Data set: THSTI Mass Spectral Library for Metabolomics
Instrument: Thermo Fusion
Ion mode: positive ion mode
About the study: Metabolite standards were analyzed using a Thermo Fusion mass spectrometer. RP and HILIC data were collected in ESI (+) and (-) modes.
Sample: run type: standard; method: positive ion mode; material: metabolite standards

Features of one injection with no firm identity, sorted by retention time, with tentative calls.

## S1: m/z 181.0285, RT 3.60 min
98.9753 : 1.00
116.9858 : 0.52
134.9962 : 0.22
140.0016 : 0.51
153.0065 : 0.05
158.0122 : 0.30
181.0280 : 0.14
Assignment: Probably not a sample metabolite as such: calcium adduct ion, CaC6H9N2O2+.

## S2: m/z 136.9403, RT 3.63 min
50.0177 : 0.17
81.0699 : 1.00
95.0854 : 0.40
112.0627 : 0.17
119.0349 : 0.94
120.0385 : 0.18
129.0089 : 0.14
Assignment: No annotation.

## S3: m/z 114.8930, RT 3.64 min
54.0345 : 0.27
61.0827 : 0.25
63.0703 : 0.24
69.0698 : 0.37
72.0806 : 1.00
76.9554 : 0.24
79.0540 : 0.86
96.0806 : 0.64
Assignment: Unassigned.

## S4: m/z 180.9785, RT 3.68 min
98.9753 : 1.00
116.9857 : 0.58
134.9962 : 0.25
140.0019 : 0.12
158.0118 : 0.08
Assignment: Reads as inorganic or metal-containing ion.

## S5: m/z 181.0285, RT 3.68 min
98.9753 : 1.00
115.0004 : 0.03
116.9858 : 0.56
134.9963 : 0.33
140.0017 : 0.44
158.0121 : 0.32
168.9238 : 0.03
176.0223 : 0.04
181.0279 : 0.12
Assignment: Probably not a sample metabolite as such: calcium adduct ion, CaC6H9N2O2+.

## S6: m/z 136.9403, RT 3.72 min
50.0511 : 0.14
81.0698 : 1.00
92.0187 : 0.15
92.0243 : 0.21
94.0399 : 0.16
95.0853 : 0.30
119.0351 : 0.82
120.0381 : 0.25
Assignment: No annotation.

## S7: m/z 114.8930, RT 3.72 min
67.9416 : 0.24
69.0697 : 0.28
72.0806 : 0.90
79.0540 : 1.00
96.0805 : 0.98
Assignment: Unknown.

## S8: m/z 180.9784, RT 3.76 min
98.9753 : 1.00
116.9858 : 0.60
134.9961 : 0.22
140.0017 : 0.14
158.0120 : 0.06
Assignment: Reads as inorganic or metal-containing ion.

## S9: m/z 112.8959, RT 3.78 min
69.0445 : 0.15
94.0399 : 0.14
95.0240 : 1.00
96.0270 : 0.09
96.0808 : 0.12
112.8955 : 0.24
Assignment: Unknown.

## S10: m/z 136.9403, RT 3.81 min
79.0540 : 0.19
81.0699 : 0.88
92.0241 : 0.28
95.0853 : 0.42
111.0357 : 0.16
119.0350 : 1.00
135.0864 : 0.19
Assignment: Unknown.

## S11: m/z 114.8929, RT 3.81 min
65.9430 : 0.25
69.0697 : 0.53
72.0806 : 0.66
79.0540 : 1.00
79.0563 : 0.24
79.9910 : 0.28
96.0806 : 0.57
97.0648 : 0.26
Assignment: No annotation.

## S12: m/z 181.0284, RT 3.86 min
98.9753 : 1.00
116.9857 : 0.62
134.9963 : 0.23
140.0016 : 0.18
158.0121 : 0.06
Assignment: Probably not a sample metabolite as such: calcium adduct ion, CaC6H9N2O2+.

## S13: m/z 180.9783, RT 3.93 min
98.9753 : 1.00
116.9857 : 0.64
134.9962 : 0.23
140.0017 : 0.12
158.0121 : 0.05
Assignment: Reads as inorganic or metal-containing ion.

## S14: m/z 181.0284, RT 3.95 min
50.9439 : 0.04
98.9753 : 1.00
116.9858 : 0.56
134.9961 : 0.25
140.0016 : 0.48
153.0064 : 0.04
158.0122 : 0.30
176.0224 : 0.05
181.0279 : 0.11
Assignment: Probably not a sample metabolite as such: calcium adduct ion, CaC6H9N2O2+.

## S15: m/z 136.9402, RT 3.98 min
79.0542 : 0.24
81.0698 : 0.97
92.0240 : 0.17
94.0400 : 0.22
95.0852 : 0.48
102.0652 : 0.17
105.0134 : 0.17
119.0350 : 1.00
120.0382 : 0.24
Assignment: Unassigned.

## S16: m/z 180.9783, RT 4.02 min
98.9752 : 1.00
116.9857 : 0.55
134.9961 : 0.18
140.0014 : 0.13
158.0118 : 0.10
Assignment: Reads as inorganic or metal-containing ion.

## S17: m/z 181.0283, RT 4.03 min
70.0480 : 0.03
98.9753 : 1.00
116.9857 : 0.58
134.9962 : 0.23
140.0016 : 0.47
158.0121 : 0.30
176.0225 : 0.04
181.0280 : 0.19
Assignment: Probably not a sample metabolite as such: calcium adduct ion, CaC6H9N2O2+.

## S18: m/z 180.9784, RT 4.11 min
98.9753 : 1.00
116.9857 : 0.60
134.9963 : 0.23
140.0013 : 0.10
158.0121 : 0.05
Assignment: Reads as inorganic or metal-containing ion.

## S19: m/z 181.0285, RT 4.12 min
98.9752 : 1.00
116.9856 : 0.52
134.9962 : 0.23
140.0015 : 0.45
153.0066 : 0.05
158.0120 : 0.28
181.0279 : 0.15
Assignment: Probably not a sample metabolite as such: calcium adduct ion, CaC6H9N2O2+.

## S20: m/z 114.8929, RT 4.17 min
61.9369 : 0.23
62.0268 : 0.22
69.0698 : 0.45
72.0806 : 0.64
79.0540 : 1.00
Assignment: Not annotated.

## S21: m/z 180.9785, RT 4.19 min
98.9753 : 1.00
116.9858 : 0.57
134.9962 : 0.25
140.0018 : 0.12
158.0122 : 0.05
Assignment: Reads as inorganic or metal-containing ion.

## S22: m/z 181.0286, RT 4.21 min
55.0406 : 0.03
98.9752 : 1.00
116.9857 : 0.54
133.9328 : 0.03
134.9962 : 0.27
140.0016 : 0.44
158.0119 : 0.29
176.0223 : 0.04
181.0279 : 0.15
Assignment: Probably not a sample metabolite as such: calcium adduct ion, CaC6H9N2O2+.

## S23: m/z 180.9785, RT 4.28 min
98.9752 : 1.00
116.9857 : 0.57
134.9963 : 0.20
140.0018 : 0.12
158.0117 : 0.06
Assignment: Reads as inorganic or metal-containing ion.

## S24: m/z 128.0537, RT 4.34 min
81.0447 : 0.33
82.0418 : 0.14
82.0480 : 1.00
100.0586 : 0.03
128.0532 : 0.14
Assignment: Precursor loses CH2O2 to 82.0480.

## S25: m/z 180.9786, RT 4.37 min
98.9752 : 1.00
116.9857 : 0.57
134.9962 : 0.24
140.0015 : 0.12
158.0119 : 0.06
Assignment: Reads as inorganic or metal-containing ion.

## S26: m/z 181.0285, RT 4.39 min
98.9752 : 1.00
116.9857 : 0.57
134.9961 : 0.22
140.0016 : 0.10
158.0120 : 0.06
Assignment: Probably not a sample metabolite as such: calcium adduct ion, CaC6H9N2O2+.

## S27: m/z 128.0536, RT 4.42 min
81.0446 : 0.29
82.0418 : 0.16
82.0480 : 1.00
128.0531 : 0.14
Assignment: Precursor loses CH2O2 to 82.0480.

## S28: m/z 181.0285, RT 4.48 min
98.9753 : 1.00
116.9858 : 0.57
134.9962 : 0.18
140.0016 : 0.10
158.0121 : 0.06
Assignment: Probably not a sample metabolite as such: calcium adduct ion, CaC6H9N2O2+.

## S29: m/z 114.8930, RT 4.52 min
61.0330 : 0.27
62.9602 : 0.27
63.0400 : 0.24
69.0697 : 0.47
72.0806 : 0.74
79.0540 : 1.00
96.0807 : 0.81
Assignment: Unassigned.

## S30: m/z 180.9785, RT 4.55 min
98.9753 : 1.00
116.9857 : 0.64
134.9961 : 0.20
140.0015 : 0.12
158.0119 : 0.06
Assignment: Reads as inorganic or metal-containing ion.
